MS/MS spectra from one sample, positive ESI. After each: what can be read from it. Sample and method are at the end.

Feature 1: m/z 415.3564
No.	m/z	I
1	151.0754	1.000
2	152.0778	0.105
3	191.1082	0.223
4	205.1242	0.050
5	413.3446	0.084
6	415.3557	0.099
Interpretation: Likely formula C28H46O2 ([M+H]+, ion C28H47O2+). A better scan would help confirm this. Retention time: 10.7 min.
Annotated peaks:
151.0754 C9H11O2+
415.3557 C28H47O2+ precursor
Ranked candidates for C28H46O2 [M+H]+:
CC(=CCCC(C)CCCC1(C)CCc2cc(O)c(C)c(C)c2O1)CCCC(C)C, p=0.09
CC(C)=CCCC(C)CCCC(C)CCCC1(C)CCc2cc(O)c(C)c(C)c2O1, p=0.09
CC(=CCCC1(C)CCc2cc(O)c(C)c(C)c2O1)CCCC(C)CCCC(C)C, p=0.08
CC(C)=CCCC(C)CCCC(C)CCCC1(C)CCc2c(C)c(O)cc(C)c2O1, p=0.07
CC(=CCCC1(C)CCc2c(C)c(O)cc(C)c2O1)CCCC(C)CCCC(C)C, p=0.05
other, p=0.62

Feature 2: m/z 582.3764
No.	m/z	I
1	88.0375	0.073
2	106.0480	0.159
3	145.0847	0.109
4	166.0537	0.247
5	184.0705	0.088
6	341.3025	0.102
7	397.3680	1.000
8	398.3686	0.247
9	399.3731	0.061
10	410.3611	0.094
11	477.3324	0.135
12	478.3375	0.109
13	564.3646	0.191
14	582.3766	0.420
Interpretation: Likely the lipid LPS 22:0 (C28H56NO9P, [M+H]+). Retention time: 10.7 min.
Annotated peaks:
397.3680 C25H49O3+
410.3611 C25H48NO3+
477.3324 C25H50O6P+
564.3646 C28H55NO8P+ (loss of H2O)
582.3766 C28H57NO9P+ precursor

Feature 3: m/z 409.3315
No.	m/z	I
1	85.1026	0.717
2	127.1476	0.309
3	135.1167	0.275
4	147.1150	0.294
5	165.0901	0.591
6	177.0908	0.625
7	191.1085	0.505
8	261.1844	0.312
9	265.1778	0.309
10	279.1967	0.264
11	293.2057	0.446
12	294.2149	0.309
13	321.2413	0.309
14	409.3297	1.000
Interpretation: Ion formula probably C25H45O4+. Retention time: 10.8 min.

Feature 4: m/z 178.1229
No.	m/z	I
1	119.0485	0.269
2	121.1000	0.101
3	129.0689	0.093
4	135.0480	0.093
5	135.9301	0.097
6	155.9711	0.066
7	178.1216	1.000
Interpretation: The ion is C11H16NO+. A better scan would help confirm this. Retention time: 10.8 min.
Annotated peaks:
119.0485 C8H7O+ (loss of C3H9N)
129.0689 C10H9+ (loss of CH7NO)
178.1216 C11H16NO+ precursor

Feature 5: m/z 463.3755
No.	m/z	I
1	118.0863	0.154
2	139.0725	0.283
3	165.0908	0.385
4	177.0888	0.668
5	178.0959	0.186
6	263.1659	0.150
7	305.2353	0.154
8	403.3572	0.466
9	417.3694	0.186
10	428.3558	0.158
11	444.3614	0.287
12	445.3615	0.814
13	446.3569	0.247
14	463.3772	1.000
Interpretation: Ion formula probably C29H51O4+. A better scan would help confirm this. Much of the strong signal is not assigned to this ion. Retention time: 10.8 min.

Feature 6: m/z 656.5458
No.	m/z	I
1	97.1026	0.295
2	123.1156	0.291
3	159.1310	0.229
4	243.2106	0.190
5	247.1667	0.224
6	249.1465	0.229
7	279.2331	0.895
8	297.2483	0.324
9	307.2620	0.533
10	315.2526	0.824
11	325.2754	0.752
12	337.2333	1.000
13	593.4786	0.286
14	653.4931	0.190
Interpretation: Ion formula probably C38H74NO7+. Retention time: 10.8 min.

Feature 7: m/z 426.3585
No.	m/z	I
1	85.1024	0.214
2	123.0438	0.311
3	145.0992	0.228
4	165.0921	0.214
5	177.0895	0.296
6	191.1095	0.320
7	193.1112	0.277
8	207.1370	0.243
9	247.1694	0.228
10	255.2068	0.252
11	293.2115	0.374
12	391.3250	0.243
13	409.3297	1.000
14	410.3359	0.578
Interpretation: Ion formula probably C25H48NO4+. A better scan would help confirm this. Retention time: 10.8 min.

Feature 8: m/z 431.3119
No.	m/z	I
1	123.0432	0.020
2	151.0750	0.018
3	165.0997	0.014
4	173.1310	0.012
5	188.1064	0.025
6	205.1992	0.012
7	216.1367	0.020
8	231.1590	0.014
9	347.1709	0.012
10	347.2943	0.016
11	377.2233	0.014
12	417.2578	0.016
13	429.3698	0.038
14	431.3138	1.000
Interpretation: Ion formula probably C25H44NaO4+. This ion alone may not settle the call. Retention time: 10.8 min.

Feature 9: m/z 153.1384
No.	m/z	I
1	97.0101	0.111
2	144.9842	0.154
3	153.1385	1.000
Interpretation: The ion is C9H17N2+. A better scan would help confirm this. Retention time: 10.9 min.

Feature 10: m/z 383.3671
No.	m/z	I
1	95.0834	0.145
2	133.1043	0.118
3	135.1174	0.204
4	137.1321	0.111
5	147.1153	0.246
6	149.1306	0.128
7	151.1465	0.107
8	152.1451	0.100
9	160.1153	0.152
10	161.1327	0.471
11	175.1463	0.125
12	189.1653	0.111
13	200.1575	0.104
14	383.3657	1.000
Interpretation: The ion is C28H47+. Retention time: 11.0 min.

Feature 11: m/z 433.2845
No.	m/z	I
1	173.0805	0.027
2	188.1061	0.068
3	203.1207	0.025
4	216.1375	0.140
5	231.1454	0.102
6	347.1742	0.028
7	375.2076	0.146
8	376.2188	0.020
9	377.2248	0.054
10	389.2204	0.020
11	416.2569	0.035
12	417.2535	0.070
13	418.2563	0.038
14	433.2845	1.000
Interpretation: Ion formula probably C28H37N2O2+. A better scan would help confirm this. Retention time: 11.0 min.
Annotated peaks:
188.1061 C12H14NO+
216.1375 C14H18NO+
347.1742 C22H23N2O2+ (loss of C6H14)
375.2076 C24H27N2O2+ (loss of C4H10)
416.2569 C28H34NO2+ (loss of NH3)
417.2535 C27H33N2O2+ (loss of CH4)
433.2845 C28H37N2O2+ precursor
Ranked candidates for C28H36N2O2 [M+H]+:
CCOc1ccc2c(c1)C(C)=CC(C)(C)N2c1cc(OCC)cc2c1NC(C)(C)C=C2C, p=0.24
other, p=0.76

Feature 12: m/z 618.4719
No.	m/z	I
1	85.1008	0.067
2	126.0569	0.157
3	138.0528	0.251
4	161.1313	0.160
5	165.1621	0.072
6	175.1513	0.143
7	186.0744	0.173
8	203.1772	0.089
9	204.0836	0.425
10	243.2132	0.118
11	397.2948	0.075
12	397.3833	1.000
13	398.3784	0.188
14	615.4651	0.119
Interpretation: Likely formula C37H63NO6 ([M+H]+, ion C37H64NO6+). Likely class: Steroids and steroid derivatives. Retention time: 11.1 min.
Annotated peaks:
85.1008 C6H13+
397.2948 C23H41O5+
397.3833 C29H49+
398.3784 C28H48N+

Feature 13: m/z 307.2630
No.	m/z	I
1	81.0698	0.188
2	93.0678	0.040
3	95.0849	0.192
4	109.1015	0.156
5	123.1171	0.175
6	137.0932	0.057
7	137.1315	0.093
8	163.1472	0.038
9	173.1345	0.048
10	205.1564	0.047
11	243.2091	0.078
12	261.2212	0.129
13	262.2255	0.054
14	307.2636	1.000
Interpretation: The ion is C20H35O2+. A better scan would help confirm this. Retention time: 11.2 min.
Annotated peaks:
81.0698 C6H9+
95.0849 C7H11+
109.1015 C8H13+
123.1171 C9H15+
137.1315 C10H17+
163.1472 C12H19+
261.2212 C18H29O+ (loss of C2H6O)
307.2636 C20H35O2+ precursor

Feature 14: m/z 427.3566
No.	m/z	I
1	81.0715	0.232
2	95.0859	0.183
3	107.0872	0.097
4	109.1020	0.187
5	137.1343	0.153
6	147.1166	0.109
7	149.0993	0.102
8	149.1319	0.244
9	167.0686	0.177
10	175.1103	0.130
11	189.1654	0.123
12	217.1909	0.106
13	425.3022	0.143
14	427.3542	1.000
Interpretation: Fragments with one fitting formula: 149.1319 C11H17+, 147.1166 C11H15+, 95.0859 C7H11+. Retention time: 11.2 min.

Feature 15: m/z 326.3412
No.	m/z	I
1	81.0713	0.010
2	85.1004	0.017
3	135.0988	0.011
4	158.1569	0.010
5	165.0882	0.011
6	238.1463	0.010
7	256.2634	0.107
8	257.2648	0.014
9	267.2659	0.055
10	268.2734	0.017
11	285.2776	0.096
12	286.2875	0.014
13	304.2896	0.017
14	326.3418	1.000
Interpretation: Likely formula C21H43NO ([M+H]+, ion C21H44NO+). Retention time: 11.2 min.

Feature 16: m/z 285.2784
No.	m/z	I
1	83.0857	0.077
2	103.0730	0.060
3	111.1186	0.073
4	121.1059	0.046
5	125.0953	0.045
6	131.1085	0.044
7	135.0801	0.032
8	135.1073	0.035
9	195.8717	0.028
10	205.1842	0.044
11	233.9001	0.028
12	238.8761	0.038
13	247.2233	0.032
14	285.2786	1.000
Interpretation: Likely formula C18H36O2 ([M+H]+, ion C18H37O2+). Retention time: 11.3 min.

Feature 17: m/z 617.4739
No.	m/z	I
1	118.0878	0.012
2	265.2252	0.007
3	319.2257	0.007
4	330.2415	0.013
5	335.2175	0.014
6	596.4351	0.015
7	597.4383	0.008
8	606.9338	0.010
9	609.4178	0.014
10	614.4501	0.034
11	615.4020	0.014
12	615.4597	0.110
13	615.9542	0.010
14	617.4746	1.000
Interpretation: Ion formula probably C36H66NaO6+. This ion alone may not settle the call. Retention time: 11.3 min.

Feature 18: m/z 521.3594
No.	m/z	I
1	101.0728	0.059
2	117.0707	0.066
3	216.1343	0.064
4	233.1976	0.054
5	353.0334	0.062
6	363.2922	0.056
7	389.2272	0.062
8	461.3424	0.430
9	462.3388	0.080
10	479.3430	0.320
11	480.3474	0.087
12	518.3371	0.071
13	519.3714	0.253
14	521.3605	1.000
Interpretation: Ion formula probably C32H50NaO4+. Retention time: 11.3 min.

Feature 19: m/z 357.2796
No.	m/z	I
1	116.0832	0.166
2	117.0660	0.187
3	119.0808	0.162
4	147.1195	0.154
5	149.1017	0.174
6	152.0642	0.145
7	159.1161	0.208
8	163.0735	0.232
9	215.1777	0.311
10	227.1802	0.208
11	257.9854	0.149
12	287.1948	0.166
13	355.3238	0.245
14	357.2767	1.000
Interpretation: The ion is C24H37O2+. A better scan would help confirm this. Retention time: 11.4 min.

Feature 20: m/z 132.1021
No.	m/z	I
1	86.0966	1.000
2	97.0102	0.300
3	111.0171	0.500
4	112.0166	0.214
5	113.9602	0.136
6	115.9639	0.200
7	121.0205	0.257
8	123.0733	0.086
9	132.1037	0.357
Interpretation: Tentatively Leucine, CC(C)CC(N)C(=O)O or a related isomer (C6H13NO2, [M+H]+). Much of the strong signal is not assigned to this ion. Retention time: 11.4 min.

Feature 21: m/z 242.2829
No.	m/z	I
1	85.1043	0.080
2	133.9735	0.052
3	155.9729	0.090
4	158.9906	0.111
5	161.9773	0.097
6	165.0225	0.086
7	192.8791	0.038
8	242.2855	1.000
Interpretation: Ion formula probably C16H36N+. A better scan would help confirm this. Retention time: 11.4 min.

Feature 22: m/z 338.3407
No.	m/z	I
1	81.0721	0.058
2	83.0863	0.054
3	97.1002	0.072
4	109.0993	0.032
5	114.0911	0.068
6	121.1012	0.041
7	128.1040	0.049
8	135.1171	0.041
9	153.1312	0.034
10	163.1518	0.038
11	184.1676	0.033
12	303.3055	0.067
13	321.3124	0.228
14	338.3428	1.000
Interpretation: Ion formula probably C22H44NO+. Retention time: 11.5 min.

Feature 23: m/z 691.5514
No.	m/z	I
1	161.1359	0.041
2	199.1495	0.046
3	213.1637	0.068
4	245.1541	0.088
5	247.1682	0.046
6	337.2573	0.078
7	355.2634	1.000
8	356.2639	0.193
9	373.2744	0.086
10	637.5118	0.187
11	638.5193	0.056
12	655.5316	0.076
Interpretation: Likely formula C42H74O7 ([M+H]+, ion C42H75O7+). Retention time: 11.5 min.
Annotated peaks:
213.1637 C16H21+
245.1541 C16H21O2+
247.1682 C16H23O2+
337.2573 C17H37O6+
355.2634 C24H35O2+
373.2744 C24H37O3+
655.5316 C42H71O5+ (loss of 2 H2O)
Ranked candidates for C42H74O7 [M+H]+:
CCCCCCC(O)CCCCCCCCCCC(=O)OC1CCC2(C)C(C1)CC(O)C1C2CC(O)C2(C)C(C(C)CCC(=O)O)CCC12 (in silico), p=0.13
CC(CCC(=O)OCCCCCCCCCCCCCCCCCC(=O)O)C1CCC2C3C(O)CC4CC(O)CCC4(C)C3CC(O)C12C (in silico), p=0.06
other, p=0.81

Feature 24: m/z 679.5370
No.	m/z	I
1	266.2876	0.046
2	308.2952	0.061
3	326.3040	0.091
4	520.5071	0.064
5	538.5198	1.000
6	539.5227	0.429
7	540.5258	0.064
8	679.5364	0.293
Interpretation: Tentatively the lipid PE-Cer 34:0;O3 (C36H75N2O7P, [M+H]+). Retention time: 11.5 min.
Annotated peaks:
308.2952 C20H38NO+
326.3040 C20H40NO2+
520.5071 C34H66NO2+
538.5198 C34H68NO3+
679.5364 C36H76N2O7P+ precursor

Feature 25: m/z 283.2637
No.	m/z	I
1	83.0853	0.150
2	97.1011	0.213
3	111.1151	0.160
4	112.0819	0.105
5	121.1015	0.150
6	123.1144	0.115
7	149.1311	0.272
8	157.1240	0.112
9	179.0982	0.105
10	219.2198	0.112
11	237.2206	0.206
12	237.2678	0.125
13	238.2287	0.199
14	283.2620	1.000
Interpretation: Ion formula probably C18H35O2+. A better scan would help confirm this. Retention time: 11.5 min.

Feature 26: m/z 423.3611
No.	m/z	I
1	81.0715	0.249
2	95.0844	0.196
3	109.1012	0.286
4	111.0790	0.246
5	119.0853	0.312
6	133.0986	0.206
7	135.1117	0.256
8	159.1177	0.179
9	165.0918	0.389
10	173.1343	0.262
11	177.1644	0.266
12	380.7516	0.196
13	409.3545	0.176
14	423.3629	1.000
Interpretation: The ion is C30H47O+. A better scan would help confirm this. Much of the strong signal is not assigned to this ion. Retention time: 11.6 min.

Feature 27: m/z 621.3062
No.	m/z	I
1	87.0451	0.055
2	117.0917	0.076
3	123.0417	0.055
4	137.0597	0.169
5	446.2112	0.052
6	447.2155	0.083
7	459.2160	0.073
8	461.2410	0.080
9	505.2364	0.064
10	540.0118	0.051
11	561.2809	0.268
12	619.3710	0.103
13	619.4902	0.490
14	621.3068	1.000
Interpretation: Ion formula probably C37H41N4O5+. A better scan would help confirm this. Retention time: 11.6 min.

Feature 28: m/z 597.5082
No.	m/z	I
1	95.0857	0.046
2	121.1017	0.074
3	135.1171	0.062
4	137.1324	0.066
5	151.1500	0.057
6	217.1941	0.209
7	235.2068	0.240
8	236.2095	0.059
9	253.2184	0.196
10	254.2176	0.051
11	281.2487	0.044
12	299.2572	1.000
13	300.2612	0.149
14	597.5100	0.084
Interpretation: Ion formula probably C36H69O6+. Retention time: 11.6 min.
Annotated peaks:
95.0857 C7H11+
121.1017 C9H13+
135.1171 C10H15+
137.1324 C10H17+
217.1941 C16H25+
299.2572 C18H35O3+
597.5100 C36H69O6+ precursor

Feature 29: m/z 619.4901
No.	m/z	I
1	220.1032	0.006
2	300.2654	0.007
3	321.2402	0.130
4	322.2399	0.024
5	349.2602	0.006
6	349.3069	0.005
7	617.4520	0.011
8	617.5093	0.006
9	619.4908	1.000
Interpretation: Ion formula probably C36H68NaO6+. A better scan would help confirm this. Retention time: 11.6 min.
Annotated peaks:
321.2402 C18H34NaO3+
349.3069 C21H42NaO2+
619.4908 C36H68NaO6+ precursor

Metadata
Organism or sample type: Mus musculus
Mass spectrometer: maXis
Study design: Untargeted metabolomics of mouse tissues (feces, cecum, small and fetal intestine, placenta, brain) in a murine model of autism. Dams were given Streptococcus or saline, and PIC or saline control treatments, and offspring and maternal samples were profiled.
Dataset: CalTech murine model autism study
